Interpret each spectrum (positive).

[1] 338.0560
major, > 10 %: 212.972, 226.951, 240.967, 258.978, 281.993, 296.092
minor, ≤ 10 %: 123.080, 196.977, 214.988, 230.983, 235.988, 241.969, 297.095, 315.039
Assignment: Likely inorganic or metal-containing ion. Estimated probability 0.80. RT = 5.2 min

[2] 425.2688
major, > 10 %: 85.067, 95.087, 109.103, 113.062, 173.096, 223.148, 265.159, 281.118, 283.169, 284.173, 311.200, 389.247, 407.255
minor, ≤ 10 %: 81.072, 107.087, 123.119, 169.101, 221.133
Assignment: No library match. No confident formula. Precursor loses 2 H2O to 389.247. Fragments with one fitting formula: 169.101 C13H13+. RT = 5.2 min

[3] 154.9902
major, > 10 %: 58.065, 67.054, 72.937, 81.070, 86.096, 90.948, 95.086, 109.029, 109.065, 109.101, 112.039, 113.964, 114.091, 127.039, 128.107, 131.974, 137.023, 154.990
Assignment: Reads as iron adduct ion (FeC4H7N2O+). Estimated probability 0.93. RT = 4.7 min

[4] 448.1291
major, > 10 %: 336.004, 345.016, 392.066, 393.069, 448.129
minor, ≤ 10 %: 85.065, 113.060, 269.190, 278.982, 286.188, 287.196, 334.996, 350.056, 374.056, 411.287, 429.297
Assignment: Likely metal adduct ion. Estimated probability 0.50. RT = 5.0 min

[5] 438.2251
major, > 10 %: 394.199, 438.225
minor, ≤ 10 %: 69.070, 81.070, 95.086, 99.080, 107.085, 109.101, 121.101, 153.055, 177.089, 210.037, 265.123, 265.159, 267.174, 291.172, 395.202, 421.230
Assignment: Ion C24H33NNaO5+, likely [M+Na]+ of C24H33NO5; structure open. Estimated probability 0.78. RT = 5.0 min

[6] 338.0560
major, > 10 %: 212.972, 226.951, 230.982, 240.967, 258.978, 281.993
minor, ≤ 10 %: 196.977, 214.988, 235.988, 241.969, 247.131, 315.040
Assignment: Likely inorganic or metal-containing ion. Estimated probability 0.80. RT = 5.0 min

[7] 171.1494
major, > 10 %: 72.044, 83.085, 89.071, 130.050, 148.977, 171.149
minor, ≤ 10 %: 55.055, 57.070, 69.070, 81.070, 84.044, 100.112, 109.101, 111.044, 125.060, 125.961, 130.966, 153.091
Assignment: Best ion formula, uncertain: C9H19N2O+. Estimated probability 0.66. RT = 5.3 min.
Chance of each structure for C9H18N2O [M+H]+: 0.38 3-Cyclohexyl-1,1-dimethylurea, CN(C)C(=O)NC1CCCCC1; 0.62 not listed

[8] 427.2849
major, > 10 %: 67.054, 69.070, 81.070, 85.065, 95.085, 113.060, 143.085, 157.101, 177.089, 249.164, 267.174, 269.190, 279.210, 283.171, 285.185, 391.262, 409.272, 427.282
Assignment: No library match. No confident formula. Fragments with one fitting formula: 157.101 C12H13+, 143.085 C11H11+, 113.060 C6H9O2+, 95.085 C7H11+, 85.065 C5H9O+. RT = 5.3 min

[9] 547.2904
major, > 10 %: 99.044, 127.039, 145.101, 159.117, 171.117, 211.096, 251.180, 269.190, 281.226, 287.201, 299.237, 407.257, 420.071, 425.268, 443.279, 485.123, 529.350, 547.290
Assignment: Best ion formula, uncertain: C30H43O9+. This scan alone may not settle the call. Estimated probability 0.84. RT = 5.2 min

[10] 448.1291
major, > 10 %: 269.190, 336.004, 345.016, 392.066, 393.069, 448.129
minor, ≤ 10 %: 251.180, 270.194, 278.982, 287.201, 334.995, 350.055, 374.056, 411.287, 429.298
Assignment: Likely metal adduct ion. Estimated probability 0.50. RT = 5.2 min

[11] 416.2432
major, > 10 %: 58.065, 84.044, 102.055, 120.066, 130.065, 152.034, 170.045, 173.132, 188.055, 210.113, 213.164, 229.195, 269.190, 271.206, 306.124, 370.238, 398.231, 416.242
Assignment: Ion C24H34NO5+, likely [M+H]+ of C24H33NO5; structure open. Estimated probability 0.79. RT = 5.1 min

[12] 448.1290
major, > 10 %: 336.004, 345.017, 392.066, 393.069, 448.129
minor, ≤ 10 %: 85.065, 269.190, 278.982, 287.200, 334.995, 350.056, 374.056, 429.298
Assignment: Likely metal adduct ion. Estimated probability 0.50. RT = 4.8 min

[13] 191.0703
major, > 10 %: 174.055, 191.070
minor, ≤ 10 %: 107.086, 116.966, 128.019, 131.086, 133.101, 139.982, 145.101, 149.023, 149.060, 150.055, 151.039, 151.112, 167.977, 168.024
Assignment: Ion formula C11H11O3+; adduct and structure open. This scan alone may not settle the call. RT = 4.9 min

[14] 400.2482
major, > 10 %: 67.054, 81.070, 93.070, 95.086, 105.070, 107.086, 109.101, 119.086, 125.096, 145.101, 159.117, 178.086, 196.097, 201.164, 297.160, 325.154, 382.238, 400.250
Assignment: [M+H]+ of C24H33NO4; a weak lead is Altersetin, CC=CC=CC1C=CC2CC(C)CCC2C1(C)C(O)=C1C(=O)NC(C(C)O)C1=O or something close to it. Estimated probability 0.57. RT = 5.1 min.
Chance of each structure for C24H33NO4 [M+H]+: 0.34 Altersetin, CC=CC=CC1C=CC2CC(C)CCC2C1(C)C(O)=C1C(=O)NC(C(C)O)C1=O; 0.18 CC=CC=CC1C=CC2CC(C)CCC2C1(C)C(O)=C1C(=O)C(CO)N(C)C1=O; 0.48 not listed

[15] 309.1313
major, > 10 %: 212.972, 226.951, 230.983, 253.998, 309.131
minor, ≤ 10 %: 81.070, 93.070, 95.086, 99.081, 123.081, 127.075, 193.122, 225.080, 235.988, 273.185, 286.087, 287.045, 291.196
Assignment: Best ion formula, uncertain: C14H22NaO6+. This scan alone may not settle the call. RT = 5.0 min

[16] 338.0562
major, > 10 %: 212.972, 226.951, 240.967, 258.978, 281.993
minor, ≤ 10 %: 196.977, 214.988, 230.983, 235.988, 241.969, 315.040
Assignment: Likely inorganic or metal-containing ion. Estimated probability 0.80. RT = 4.7 min

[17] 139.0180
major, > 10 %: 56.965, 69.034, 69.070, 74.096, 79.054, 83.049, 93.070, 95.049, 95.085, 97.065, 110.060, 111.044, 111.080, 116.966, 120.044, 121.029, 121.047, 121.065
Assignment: Reads as calcium adduct ion (CaC4H7N2O+). This scan alone may not settle the call. Estimated probability 0.77. RT = 4.9 min

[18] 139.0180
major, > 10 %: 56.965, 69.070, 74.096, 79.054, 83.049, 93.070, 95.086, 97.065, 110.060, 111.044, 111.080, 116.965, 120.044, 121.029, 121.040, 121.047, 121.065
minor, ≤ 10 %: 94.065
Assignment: Reads as calcium adduct ion (CaC4H7N2O+). This scan alone may not settle the call. Estimated probability 0.77. RT = 5.1 min

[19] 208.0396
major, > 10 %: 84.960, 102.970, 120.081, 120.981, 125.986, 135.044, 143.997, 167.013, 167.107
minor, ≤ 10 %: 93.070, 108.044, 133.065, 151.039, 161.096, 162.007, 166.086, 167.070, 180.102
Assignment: Reads as calcium adduct ion (CaC7H10N3O2+). Estimated probability 0.53. RT = 5.2 min

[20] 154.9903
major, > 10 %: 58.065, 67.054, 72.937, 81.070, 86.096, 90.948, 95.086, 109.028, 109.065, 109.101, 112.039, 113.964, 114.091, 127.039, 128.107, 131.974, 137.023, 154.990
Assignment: Reads as iron adduct ion (FeC4H7N2O+). This scan alone may not settle the call. Estimated probability 0.91. RT = 5.1 min

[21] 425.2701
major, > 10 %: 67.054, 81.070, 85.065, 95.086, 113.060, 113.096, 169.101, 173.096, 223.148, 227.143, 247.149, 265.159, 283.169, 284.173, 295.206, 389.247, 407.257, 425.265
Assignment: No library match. No confident formula. Fragments with one fitting formula: 113.096 C7H13O+, 113.060 C6H9O2+, 95.086 C7H11+, 85.065 C5H9O+, 67.054 C5H7+. RT = 4.6 min

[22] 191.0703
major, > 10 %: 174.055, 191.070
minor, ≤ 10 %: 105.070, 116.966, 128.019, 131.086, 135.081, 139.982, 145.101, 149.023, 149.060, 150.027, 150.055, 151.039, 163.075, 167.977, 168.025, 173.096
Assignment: Best ion formula, uncertain: C11H11O3+. This scan alone may not settle the call. RT = 5.1 min

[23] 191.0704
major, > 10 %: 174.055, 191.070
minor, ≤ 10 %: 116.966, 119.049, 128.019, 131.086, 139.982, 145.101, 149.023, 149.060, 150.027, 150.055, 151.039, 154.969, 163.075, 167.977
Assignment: Ion formula C11H11O3+; adduct and structure open. This scan alone may not settle the call. RT = 4.8 min

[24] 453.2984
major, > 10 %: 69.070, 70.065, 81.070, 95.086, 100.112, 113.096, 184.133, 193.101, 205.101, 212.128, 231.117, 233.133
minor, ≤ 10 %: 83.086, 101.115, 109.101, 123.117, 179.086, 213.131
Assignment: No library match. No confident formula. Fragments with one fitting formula: 113.096 C7H13O+, 100.112 C6H14N+, 95.086 C7H11+, 70.065 C4H8N+, 69.070 C5H9+. Often a marker: 70.065 (proline immonium); isomers are possible. RT = 4.8 min

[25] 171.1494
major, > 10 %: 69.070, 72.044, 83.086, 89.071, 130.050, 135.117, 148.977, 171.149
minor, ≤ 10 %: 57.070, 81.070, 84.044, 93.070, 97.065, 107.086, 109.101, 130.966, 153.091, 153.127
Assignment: Ion C9H19N2O+, likely [M+H]+ of C9H18N2O; structure open. Estimated probability 0.80. RT = 5.1 min

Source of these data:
Organism: Alternaria
Instrument: Q Exactive
Preparation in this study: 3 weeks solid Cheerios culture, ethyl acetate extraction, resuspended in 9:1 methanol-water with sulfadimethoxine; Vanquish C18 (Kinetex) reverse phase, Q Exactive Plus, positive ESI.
Extract: ethyl acetate
Material: fungal culture extract
Method: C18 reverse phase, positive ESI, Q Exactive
Time: 3 weeks
Title: Chemical and Genetic Fungal Diversity
Accession: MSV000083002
